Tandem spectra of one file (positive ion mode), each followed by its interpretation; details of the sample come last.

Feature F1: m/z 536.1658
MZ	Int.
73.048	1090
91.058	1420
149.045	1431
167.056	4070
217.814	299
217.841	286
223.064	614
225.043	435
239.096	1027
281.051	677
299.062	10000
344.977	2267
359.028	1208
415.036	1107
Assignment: Likely siloxane background ion. Eluted at 13.1 min.

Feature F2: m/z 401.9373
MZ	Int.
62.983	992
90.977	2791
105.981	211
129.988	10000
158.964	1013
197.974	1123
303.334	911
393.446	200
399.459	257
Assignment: Likely inorganic or metal-containing ion. Eluted at 13.1 min.

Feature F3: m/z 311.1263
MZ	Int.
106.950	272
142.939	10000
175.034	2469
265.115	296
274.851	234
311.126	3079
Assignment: Candidate ion formulas, none certain: C13H28O2PS2+ (75% of fragment height). Eluted at 13.1 min.

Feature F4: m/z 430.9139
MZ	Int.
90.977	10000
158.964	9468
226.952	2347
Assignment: Likely salt cluster ion: C6H6O12Na7+. Eluted at 13.1 min.

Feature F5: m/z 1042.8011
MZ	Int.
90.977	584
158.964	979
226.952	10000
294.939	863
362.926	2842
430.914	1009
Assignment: Likely salt cluster ion: C15H11O26F6Na14+. Eluted at 13.1 min.

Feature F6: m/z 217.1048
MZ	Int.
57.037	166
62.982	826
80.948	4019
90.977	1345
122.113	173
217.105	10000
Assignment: Likely inorganic or metal-containing ion. This scan alone may not settle the call. Eluted at 13.1 min.

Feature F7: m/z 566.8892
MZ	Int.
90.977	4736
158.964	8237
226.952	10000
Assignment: Likely inorganic or metal-containing ion. Eluted at 13.3 min.

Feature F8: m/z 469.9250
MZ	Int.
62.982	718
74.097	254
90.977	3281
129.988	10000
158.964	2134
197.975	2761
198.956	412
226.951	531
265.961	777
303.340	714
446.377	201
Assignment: Likely inorganic or metal-containing ion. Eluted at 13.4 min.

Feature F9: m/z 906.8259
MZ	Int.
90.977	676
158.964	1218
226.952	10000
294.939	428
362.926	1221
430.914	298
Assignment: Likely salt cluster ion: C13H13O26Na14+. This scan alone may not settle the call. Eluted at 13.4 min.

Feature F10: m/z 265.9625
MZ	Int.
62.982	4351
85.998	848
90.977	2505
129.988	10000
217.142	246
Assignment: Likely inorganic or metal-containing ion. Eluted at 13.5 min.

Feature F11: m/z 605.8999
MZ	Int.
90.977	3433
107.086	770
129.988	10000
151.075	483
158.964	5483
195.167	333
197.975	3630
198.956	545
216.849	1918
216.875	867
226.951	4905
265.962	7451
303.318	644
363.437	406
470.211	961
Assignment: Likely inorganic or metal-containing ion. Eluted at 13.5 min.

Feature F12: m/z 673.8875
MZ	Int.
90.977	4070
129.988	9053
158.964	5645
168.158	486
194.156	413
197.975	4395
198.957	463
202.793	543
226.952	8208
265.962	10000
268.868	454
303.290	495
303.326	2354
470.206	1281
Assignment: Likely inorganic or metal-containing ion. Eluted at 13.5 min.

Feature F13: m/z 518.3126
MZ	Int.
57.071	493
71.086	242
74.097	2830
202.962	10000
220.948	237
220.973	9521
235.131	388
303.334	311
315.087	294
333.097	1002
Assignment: Candidate ion formulas, none certain: C24H49NNaO7S+ (57% of fragment height). Eluted at 13.5 min.

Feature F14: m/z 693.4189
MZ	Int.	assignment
77.045	544
101.960	462
148.981	482
226.951	818
245.825	507
302.986	501
321.039	512
675.408	7432	C36H60NaO10+ (H2O lost)
693.423	10000	precursor
Assignment: Likely formula C36H62O11 ([M+Na]+, ion C36H62NaO11+). Eluted at 13.6 min.

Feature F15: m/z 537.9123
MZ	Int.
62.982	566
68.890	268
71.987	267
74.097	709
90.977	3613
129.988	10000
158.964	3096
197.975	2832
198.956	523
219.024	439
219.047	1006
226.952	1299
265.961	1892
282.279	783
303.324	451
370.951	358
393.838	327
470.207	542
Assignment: Likely inorganic or metal-containing ion. Eluted at 13.6 min.

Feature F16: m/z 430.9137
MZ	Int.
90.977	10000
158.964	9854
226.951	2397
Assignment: Likely salt cluster ion: C6H6O12Na7+. Eluted at 13.6 min.

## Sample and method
MS platform: Q Exactive HF
Study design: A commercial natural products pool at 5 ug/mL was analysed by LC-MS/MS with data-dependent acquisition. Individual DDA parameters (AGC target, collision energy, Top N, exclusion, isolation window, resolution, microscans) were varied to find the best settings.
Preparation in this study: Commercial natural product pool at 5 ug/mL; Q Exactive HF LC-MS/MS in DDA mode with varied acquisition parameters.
Sample metadata: dose: 5 ug/mL; method: DDA, NCE 30; material: commercial natural products pool
Dataset: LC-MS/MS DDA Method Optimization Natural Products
